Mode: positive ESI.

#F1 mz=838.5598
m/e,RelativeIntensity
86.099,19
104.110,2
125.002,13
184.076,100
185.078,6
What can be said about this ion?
Ion formula probably C44H82NNaO10P+. Likely class: Glycerophospholipids. Another ion of the same compound would help confirm this. Observed at 4.6 min.

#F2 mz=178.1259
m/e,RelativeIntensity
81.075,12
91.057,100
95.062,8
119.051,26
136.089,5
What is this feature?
Ion formula probably C8H20NOS+. Observed at 6.2 min.
Peak formulas, by exact mass: 91.057 = C4H11S+

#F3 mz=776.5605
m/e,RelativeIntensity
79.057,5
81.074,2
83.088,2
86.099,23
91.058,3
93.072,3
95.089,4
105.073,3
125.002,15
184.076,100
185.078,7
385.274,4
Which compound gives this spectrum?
Ion formula probably C45H79NO7P+. Likely class: Glycerophospholipids. This scan alone may not settle the call. Observed at 5.9 min.

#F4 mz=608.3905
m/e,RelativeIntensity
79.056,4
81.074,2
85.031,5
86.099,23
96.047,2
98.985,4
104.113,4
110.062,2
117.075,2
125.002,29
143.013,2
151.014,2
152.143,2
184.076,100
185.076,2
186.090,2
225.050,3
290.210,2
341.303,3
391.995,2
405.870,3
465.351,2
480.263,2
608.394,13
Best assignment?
A weak lead: PC 22:1;O, C30H58NO9P, [M+H]+. Observed at 5.5 min.

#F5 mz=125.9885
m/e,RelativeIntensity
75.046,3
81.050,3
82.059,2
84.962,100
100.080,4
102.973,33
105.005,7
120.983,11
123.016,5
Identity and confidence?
Likely inorganic or metal-containing ion. Observed at 0.3 min.

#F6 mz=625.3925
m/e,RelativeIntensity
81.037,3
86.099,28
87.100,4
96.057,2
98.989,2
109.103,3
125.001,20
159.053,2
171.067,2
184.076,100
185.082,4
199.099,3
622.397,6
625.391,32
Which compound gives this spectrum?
A weak lead: PC 22:1;O2, C30H58NO10P, [M+H]+. The selected precursor is its M+1 isotope peak. Observed at 3.1 min.

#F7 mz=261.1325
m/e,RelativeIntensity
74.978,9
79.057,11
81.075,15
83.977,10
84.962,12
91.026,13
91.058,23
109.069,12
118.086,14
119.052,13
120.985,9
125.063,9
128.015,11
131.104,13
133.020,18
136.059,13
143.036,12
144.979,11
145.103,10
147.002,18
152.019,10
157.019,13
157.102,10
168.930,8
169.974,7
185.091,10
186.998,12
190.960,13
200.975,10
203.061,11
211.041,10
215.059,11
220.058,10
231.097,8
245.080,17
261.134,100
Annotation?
Fragments with one fitting formula: 157.102 C12H13+, 145.103 C11H13+, 118.086 C5H12NO2+. Observed at 0.3 min.

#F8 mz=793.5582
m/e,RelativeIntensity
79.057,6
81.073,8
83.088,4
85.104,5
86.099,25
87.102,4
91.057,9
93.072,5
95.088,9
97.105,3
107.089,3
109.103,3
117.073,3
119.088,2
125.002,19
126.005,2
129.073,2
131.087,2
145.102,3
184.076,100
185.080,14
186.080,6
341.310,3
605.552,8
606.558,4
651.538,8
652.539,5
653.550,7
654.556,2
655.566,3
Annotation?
Composition C45H79NO8P+; not identified further. Likely class: Glycerophospholipids. The selected precursor is its M+1 isotope peak. Observed at 6.4 min.

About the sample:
Instrument: maXis
Run details: run type: blank
Study: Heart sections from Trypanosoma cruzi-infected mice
